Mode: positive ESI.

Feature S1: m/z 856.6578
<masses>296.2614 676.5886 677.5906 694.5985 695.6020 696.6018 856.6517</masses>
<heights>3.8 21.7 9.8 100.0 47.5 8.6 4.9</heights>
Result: Losses from the precursor: C6H10O5 to 694.5985, C6H12O6 to 676.5886. Formula: undetermined. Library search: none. Retention time: 14.2 min.

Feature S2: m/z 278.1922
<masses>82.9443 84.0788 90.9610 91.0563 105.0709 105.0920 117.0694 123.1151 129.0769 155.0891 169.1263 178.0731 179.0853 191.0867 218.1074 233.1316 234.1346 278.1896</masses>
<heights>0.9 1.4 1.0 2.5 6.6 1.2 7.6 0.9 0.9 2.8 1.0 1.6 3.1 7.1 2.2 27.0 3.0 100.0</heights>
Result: Tentative composition C20H24N+. This scan alone may not settle the call. Retention time: 2.4 min.
Fragment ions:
  278.1896: precursor
  233.1316: C18H17+ loss of C2H7N
  191.0867: C15H11+ loss of C5H13N
  179.0853: C14H11+ loss of C6H13N
  117.0694: C9H9+
  105.0709: C8H9+
  84.0788: C5H10N+

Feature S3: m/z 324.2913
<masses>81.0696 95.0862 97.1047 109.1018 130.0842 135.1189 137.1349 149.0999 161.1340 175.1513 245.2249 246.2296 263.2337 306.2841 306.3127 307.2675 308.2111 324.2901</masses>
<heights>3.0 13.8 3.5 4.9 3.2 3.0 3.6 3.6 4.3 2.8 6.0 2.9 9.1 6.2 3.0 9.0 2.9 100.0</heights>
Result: A weak lead: NAE 18:2, C20H37NO2, [M+H]+. Retention time: 5.7 min.

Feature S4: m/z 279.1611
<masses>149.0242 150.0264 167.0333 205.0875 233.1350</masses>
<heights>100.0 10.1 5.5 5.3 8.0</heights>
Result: Tentatively Dibutyl phthalate, CCCCOC(=O)c1ccccc1C(=O)OCCCC or a related isomer (C16H22O4, [M+H]+). Likely class: Benzene and substituted derivatives. Retention time: 5.1 min.
Fragment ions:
  205.0875: C12H13O3+ loss of C4H10O
  167.0333: C8H7O4+
  149.0242: C8H5O3+
Possible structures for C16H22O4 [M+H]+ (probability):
  Dibutyl phthalate, CCCCOC(=O)c1ccccc1C(=O)OCCCC, p=54%
  Diisobutyl phthalate, CC(C)COC(=O)c1ccccc1C(=O)OCC(C)C, p=11%
  other, p=35%

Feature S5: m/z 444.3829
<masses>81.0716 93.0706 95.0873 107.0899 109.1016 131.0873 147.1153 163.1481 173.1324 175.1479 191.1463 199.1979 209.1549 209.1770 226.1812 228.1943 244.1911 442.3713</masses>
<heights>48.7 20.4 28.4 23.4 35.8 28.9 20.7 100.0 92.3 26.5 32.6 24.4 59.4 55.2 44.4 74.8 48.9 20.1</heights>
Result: Tentative composition C29H50NO2+. This scan alone may not settle the call. Retention time: 9.8 min.
Fragment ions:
  228.1943: C13H26NO2+
  226.1812: C13H24NO2+
  209.1549: C13H21O2+
  175.1479: C13H19+
  173.1324: C13H17+
  163.1481: C12H19+
  147.1153: C11H15+
  109.1016: C8H13+
  93.0706: C7H9+

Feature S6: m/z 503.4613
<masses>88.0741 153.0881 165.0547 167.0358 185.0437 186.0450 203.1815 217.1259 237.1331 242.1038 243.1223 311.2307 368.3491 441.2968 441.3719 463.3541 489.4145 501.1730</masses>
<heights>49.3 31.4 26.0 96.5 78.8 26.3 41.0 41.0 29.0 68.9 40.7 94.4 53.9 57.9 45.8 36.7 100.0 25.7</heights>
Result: Small ions: 88.0741 C4H10NO+. Formula: undetermined. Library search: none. Retention time: 14.8 min.

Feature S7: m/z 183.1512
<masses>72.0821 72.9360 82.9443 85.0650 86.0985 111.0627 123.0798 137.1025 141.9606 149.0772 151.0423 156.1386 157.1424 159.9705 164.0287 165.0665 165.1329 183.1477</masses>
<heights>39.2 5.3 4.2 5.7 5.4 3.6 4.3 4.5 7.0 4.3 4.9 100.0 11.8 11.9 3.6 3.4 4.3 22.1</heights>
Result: Ion C10H19N2O+, likely [M+H]+ of C10H18N2O; structure open. This scan alone may not settle the call. Retention time: 2.5 min.
Fragment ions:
  183.1477: precursor
  156.1386: C9H18NO+ loss of HCN
  123.0798: C8H11O+ loss of C2H8N2
  85.0650: C5H9O+ loss of C5H10N2
  72.0821: C4H10N+

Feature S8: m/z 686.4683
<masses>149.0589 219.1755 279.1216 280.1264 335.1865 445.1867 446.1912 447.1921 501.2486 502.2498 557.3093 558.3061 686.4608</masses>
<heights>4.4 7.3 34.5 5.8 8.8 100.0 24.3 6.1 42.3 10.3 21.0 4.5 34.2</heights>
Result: Tentative composition C40H64NO8+. This scan alone may not settle the call. Retention time: 12.5 min.
Fragment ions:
  686.4608: precursor
  558.3061: C31H44NO8+
  557.3093: C32H45O8+
  501.2486: C28H37O8+
  445.1867: C24H29O8+
  335.1865: C19H27O5+
  279.1216: C15H19O5+
  219.1755: C15H23O+
  149.0589: C9H9O2+
Possible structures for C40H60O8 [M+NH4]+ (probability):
  CC(C)(C)c1cc(CCC(=O)OCC2(COC(=O)CCc3cc(C(C)(C)C)c(O)c(C(C)(C)C)c3)COCOC2)cc(C(C)(C)C)c1O (in silico), p=11%
  other, p=89%

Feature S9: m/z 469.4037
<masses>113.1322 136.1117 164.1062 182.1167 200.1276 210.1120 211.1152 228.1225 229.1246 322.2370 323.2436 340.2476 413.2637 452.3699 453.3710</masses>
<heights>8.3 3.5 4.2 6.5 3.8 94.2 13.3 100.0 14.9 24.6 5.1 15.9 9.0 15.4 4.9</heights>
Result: Tentative composition C27H53N2O4+. This scan alone may not settle the call. Retention time: 13.4 min.
Fragment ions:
  452.3699: C27H50NO4+ loss of NH3
  340.2476: C19H34NO4+
  228.1225: C11H18NO4+
  210.1120: C11H16NO3+
  182.1167: C10H16NO2+
  164.1062: C10H14NO+
  113.1322: C8H17+

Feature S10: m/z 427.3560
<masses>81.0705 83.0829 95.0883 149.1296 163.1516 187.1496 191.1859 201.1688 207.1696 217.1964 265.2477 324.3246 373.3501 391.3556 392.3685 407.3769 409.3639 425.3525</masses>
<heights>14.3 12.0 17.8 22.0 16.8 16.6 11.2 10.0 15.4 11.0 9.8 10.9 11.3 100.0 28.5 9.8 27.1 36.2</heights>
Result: Tentative composition C29H47O2+. Retention time: 13.4 min.

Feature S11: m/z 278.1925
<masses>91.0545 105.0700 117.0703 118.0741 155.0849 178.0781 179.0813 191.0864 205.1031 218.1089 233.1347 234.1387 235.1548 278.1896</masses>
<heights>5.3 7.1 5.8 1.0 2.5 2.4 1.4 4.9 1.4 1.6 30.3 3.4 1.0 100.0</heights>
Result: Tentative composition C20H24N+. This scan alone may not settle the call. Retention time: 1.4 min.
Fragment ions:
  278.1896: precursor
  233.1347: C18H17+ loss of C2H7N
  205.1031: C16H13+ loss of C4H11N
  191.0864: C15H11+ loss of C5H13N
  155.0849: C12H11+
  117.0703: C9H9+
  105.0700: C8H9+
  91.0545: C7H7+

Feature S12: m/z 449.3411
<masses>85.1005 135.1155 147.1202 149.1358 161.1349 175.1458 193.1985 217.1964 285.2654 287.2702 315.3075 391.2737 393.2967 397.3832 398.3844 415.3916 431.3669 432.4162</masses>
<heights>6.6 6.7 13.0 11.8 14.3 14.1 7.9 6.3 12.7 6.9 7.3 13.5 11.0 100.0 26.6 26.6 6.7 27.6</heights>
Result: Tentative composition C29H46NaO2+. Another ion of the same compound would help confirm this. Much of the strong signal is not assigned to this ion. Retention time: 13.3 min.

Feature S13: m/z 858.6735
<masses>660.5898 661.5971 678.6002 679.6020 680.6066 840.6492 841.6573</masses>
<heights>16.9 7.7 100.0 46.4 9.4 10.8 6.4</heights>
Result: Likely the lipid HexCer 42:2;O5 (C48H91NO11, [M+H]+). Retention time: 14.8 min.
Fragment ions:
  840.6492: C48H90NO10+ loss of H2O
  678.6002: C42H80NO5+
  660.5898: C42H78NO4+

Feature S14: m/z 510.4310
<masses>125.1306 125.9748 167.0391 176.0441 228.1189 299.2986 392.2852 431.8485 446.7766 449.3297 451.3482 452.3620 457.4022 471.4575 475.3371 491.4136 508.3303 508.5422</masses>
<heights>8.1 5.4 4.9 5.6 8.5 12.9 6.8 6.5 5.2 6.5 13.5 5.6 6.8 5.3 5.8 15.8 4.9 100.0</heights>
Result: Tentative composition C34H56NO2+. Another ion of the same compound would help confirm this. Much of the strong signal is not assigned to this ion. Retention time: 13.4 min.

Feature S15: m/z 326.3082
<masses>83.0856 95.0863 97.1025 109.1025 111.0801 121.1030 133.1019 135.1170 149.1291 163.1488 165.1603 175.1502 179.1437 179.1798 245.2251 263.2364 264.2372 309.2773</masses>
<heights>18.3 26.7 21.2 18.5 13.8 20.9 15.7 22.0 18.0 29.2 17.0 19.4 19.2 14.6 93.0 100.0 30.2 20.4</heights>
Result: Ion C20H40NO2+, likely [M+NH4]+ of C20H36O2; structure open. Likely class: Fatty Acyls. Retention time: 13.5 min.
Fragment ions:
  309.2773: C20H37O2+ loss of NH3
  263.2364: C18H31O+ loss of C2H9NO
  245.2251: C18H29+ loss of C2H11NO2
  179.1798: C13H23+
  179.1437: C12H19O+
  163.1488: C12H19+
  135.1170: C10H15+
  133.1019: C10H13+
  111.0801: C7H11O+
  109.1025: C8H13+
  97.1025: C7H13+
  95.0863: C7H11+
  83.0856: C6H11+

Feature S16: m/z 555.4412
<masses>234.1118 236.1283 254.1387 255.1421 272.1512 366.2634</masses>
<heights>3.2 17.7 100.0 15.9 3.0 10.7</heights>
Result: Tentative composition C31H59N2O6+. Retention time: 13.3 min.
Fragment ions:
  366.2634: C21H36NO4+
  254.1387: C13H20NO4+
  236.1283: C13H18NO3+

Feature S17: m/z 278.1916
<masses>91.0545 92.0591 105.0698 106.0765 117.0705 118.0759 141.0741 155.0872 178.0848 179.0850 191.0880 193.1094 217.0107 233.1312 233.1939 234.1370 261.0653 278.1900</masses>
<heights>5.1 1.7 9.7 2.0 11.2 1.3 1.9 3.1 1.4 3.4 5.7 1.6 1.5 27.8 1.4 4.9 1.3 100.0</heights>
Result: Tentative composition C20H24N+. This scan alone may not settle the call. Retention time: 3.0 min.
Fragment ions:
  278.1900: precursor
  233.1312: C18H17+ loss of C2H7N
  179.0850: C14H11+ loss of C6H13N
  117.0705: C9H9+
  105.0698: C8H9+
  91.0545: C7H7+

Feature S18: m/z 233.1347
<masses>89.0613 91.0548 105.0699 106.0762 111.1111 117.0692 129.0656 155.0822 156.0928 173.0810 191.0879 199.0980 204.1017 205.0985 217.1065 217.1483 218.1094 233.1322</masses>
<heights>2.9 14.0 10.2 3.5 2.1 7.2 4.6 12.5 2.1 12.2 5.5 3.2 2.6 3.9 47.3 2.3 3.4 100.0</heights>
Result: Tentative composition C18H17+. Possibly formed in the source. Retention time: 0.6 min.

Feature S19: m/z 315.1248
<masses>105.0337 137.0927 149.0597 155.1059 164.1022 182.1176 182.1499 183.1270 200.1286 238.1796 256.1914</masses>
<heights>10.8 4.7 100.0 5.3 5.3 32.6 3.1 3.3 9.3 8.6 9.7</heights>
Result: [M+H]+ of C18H18O5, probably Diethylene glycol dibenzoate, O=C(OCCOCCOC(=O)c1ccccc1)c1ccccc1. Retention time: 2.4 min.
Fragment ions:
  149.0597: C9H9O2+
  105.0337: C7H5O+ benzoyl
Possible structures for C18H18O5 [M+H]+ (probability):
  Diethylene glycol dibenzoate, O=C(OCCOCCOC(=O)c1ccccc1)c1ccccc1, p=81%
  other, p=19%

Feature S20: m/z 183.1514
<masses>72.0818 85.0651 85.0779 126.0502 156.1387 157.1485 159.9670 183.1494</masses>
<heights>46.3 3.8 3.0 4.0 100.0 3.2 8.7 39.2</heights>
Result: Ion C10H19N2O+, likely [M+H]+ of C10H18N2O; structure open. This scan alone may not settle the call. Retention time: 2.1 min.
Fragment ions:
  183.1494: precursor
  156.1387: C9H18NO+ loss of HCN
  72.0818: C4H10N+

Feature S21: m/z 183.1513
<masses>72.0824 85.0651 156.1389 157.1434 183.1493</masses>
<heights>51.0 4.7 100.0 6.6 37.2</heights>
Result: The ion is C10H19N2O+. Retention time: 0.5 min.
Fragment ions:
  183.1493: precursor
  156.1389: C9H18NO+ loss of HCN
  85.0651: C5H9O+ loss of C5H10N2
  72.0824: C4H10N+
Possible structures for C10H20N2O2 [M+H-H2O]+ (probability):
  Valrocemide, CCCC(CCC)C(=O)NCC(N)=O, p=30%
  other, p=70%

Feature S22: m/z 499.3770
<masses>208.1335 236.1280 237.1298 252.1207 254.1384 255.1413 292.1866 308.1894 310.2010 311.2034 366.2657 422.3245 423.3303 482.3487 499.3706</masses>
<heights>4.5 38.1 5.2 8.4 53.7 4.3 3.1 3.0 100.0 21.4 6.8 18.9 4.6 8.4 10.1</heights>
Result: Tentative composition C32H51O4+. This scan alone may not settle the call. Much of the strong signal is not assigned to this ion. Retention time: 10.1 min.

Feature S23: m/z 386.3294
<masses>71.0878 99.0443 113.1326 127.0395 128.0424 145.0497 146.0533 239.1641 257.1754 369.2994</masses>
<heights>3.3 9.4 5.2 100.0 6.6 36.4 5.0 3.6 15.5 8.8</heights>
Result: Tentative composition C22H44NO4+. Another ion of the same compound would help confirm this. Retention time: 13.4 min.
Fragment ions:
  369.2994: C22H41O4+ loss of NH3
  257.1754: C14H25O4+
  145.0497: C6H9O4+
  127.0395: C6H7O3+
  113.1326: C8H17+
  99.0443: C5H7O2+

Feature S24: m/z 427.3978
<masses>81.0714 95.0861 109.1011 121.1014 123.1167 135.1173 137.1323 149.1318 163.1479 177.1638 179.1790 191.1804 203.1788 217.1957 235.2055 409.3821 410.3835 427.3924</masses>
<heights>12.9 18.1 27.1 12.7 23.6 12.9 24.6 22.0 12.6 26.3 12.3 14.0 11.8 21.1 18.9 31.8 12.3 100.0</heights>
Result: Ion C30H51O+, likely [M+H]+ of C30H50O; structure open. Likely class: Prenol lipids. Retention time: 14.8 min.
Fragment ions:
  427.3924: precursor
  409.3821: C30H49+ loss of H2O
  235.2055: C16H27O+
  217.1957: C16H25+
  203.1788: C15H23+
  191.1804: C14H23+
  179.1790: C13H23+
  177.1638: C13H21+
  163.1479: C12H19+
  137.1323: C10H17+
  135.1173: C10H15+
  123.1167: C9H15+
  109.1011: C8H13+
  95.0861: C7H11+
  81.0714: C6H9+

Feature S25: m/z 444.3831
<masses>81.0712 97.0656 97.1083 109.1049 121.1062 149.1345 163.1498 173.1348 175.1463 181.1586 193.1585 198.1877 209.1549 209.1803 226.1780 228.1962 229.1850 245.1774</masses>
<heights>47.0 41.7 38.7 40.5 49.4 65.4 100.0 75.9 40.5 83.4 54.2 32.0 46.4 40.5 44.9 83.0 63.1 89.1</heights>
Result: The ion is C29H50NO2+. This scan alone may not settle the call. Retention time: 10.3 min.

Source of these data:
Source given for the study: eudicotyledons
Instrument: Maxis II q-TOF
Study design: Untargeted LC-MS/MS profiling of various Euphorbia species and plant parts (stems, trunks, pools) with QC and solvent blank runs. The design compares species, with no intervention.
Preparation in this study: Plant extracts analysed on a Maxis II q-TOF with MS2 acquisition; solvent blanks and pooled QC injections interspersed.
Material: stem
Dataset: Various plant parts
